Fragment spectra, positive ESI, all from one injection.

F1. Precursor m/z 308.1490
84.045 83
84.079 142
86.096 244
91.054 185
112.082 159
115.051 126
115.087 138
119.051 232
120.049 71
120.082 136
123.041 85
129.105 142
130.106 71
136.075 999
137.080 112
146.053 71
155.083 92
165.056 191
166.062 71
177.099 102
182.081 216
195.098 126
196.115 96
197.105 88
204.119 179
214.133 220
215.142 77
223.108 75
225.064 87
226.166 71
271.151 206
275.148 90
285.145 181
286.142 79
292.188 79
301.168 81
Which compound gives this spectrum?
C16H22NO5+; most likely C16H21NO5 as [M+H]+. No structure assigned. Elutes at 55 s.

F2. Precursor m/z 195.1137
90.075 6
98.060 73 <C5H8NO+ (loss of C5H7NO)>
99.059 7
120.077 11
129.096 6
135.027 5
137.069 5
153.055 6
154.070 6
169.136 14
195.113 999 <precursor>
Annotation?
The ion is C10H15N2O2+. A better scan would help confirm this. Confidence 0.92. Elutes at 53 s.

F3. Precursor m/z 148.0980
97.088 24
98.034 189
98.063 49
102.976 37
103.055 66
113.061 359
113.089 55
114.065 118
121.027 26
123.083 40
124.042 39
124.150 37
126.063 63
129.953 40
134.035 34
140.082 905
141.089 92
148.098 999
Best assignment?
Precursor loses H2O + NH3 to 113.061. Elutes at 53 s.

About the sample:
Source given for the study: Homo sapiens
MS platform: maXis
Sample: method: C18 reverse phase, positive ESI, maXis Impact HD; medium: reinforced clostridial medium; setting: anaerobic; material: culture supernatant; extract: SPE, 100% methanol elution; strain: Acidaminococcus sp. D21
Data set: HMP cultures full set
Keywords: bacteria, cultures, gut
